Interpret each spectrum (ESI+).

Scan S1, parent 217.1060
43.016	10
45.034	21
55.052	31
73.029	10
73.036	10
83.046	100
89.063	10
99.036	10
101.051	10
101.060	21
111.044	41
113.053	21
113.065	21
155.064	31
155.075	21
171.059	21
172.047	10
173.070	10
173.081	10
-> Ion formula probably C10H17O5+. This scan alone may not settle the call. Much of the strong signal is not assigned to this ion. It comes off at 183 s.

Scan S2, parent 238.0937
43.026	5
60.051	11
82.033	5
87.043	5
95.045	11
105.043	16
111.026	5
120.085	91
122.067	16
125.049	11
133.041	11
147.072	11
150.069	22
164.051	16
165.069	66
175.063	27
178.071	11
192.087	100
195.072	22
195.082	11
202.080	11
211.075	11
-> Neutral losses: CH2O2 to 192.087. Tentatively Sepiapterin, CC(O)C(=O)C1=Nc2c([nH]c(N)nc2=O)NC1 (C9H11N5O3, [M+H]+). Much of the strong signal is not assigned to this ion. It comes off at 182 s.

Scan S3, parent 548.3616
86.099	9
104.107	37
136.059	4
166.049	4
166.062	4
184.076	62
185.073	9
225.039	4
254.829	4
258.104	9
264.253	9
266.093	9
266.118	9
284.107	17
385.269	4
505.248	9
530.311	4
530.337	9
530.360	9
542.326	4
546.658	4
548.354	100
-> Tentatively the lipid LPC 20:3 (C28H52NO7P, [M+H]+). The selected precursor is its M+2 isotope peak. Confidence 0.61. It comes off at 182 s.

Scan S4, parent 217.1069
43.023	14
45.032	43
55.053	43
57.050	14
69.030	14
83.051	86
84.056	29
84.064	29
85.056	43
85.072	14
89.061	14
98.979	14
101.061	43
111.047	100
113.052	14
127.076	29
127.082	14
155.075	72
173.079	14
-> Ion formula probably C10H17O5+. This scan alone may not settle the call. Much of the strong signal is not assigned to this ion. It comes off at 186 s.

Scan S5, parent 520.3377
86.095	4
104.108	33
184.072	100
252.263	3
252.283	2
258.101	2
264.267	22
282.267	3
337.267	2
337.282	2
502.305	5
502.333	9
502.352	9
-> C26H51NO7P+; most likely C26H50NO7P as [M+H]+. No structure assigned. Class: Glycerophospholipids. Confidence 0.83. It comes off at 183 s.

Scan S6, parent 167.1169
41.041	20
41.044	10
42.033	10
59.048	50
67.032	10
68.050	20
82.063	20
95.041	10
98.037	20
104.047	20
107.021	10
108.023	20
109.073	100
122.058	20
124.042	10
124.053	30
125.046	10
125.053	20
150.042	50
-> Fragments with one fitting formula: 68.050 C4H6N+, 59.048 C3H7O+, 42.033 C2H4N+. It comes off at 183 s.

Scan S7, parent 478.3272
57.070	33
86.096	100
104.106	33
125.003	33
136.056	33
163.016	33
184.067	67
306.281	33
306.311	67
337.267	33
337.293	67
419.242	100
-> The ion is C24H49NO6P+. This scan alone may not settle the call. It comes off at 184 s.

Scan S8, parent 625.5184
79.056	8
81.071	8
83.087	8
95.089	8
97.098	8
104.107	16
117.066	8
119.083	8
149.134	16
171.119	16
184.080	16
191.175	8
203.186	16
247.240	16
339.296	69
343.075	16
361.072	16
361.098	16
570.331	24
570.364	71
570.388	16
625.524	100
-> Ion formula probably C41H69O4+. Much of the strong signal is not assigned to this ion. It comes off at 184 s.

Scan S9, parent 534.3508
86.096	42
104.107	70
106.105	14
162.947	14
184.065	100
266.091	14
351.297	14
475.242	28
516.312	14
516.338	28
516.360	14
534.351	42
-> Neutral losses: H2O to 516.338. C27H53NO7P+; most likely C27H52NO7P as [M+H]+. No structure assigned. This scan alone may not settle the call. Confidence 0.91. It comes off at 184 s.

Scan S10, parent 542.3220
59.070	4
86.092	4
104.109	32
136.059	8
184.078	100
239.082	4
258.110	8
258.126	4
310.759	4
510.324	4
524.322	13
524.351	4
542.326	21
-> The ion is C28H49NO7P+. This scan alone may not settle the call. Much of the strong signal is not assigned to this ion. It comes off at 182 s.

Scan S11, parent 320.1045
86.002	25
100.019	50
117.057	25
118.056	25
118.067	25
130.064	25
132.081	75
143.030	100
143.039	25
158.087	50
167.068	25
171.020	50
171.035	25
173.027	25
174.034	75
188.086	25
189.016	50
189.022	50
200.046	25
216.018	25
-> C15H18N3O3S+; most likely C15H17N3O3S as [M+H]+. No structure assigned. This scan alone may not settle the call. Confidence 0.80. It comes off at 183 s.
Ranked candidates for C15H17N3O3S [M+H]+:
O=C(O)CNC(=O)C1CSC(Cc2c[nH]c3ccccc23)N1 (in silico) (0.18)
something else (0.82)

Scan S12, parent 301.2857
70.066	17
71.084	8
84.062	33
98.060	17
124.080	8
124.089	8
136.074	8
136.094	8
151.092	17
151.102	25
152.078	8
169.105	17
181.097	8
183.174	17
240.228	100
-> Fragments with one fitting formula: 71.084 C5H11+, 70.066 C4H8N+. Possible markers: 70.066 (proline immonium). The spectrum may be mixed. It comes off at 182 s.

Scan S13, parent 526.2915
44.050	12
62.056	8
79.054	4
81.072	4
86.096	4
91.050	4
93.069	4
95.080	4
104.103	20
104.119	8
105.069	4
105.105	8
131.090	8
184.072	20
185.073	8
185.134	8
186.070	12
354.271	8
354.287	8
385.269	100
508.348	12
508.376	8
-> The ion is C27H45NO7P+. The spectrum may be mixed. It comes off at 184 s.

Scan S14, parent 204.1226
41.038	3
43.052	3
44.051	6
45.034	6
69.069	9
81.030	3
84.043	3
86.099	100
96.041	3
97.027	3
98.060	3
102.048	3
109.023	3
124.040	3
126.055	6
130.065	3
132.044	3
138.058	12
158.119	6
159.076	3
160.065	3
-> Ion formula probably C9H18NO4+. This scan alone may not settle the call. Much of the strong signal is not assigned to this ion. It comes off at 184 s.

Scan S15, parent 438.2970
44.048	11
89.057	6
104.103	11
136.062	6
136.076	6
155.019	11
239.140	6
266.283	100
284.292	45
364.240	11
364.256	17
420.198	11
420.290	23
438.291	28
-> Likely the lipid LPE O-16:1 (C21H44NO6P, [M+H]+). Confidence 0.90. It comes off at 183 s.

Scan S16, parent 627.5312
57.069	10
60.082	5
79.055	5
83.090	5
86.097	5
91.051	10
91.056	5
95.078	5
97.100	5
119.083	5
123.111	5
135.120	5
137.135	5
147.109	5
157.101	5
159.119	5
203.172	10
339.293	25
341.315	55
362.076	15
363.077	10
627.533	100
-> Fragments with one fitting formula: 79.055 C6H7+, 60.082 C3H10N+, 57.069 C4H9+. It comes off at 184 s.

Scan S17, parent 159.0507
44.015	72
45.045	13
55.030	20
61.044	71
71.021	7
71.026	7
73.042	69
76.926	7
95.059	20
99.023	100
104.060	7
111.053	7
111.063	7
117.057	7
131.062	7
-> The ion is C4H7N4O3+. This scan alone may not settle the call. Much of the strong signal is not assigned to this ion. It comes off at 184 s.

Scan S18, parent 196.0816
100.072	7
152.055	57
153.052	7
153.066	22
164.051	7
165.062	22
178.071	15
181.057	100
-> Neutral losses: H2O to 178.071. Ion formula probably C7H10N5O2+. The call may need more than this one scan. Much of the strong signal is not assigned to this ion. It comes off at 182 s.

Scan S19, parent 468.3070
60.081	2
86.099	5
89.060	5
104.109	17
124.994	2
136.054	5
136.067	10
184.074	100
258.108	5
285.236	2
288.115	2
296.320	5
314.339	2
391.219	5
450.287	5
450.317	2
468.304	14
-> The ion is C22H47NO7P+. This scan alone may not settle the call. Confidence 0.98. It comes off at 184 s.

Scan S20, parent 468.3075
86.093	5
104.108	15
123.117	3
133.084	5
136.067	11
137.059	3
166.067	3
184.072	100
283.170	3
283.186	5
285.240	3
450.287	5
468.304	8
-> The ion is C22H47NO7P+. This scan alone may not settle the call. Confidence 0.96. It comes off at 182 s.

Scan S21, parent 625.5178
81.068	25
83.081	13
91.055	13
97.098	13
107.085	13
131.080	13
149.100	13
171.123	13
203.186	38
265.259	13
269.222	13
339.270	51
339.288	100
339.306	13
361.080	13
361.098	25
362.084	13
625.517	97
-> Ion formula probably C41H69O4+. It comes off at 182 s.

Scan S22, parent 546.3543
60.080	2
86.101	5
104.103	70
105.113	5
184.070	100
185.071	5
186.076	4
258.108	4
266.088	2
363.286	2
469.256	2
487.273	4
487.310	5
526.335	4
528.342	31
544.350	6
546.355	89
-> Neutral losses: H2O to 528.342. Ion formula probably C28H53NO7P+. The call may need more than this one scan. It comes off at 186 s.

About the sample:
Sample origin: Homo sapiens
MS platform: ABI Sciex 6600 TripleTOF
Material: Cultured cells
Strain: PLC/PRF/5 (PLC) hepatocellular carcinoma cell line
Genotype: circLARP2 knockout
Sample: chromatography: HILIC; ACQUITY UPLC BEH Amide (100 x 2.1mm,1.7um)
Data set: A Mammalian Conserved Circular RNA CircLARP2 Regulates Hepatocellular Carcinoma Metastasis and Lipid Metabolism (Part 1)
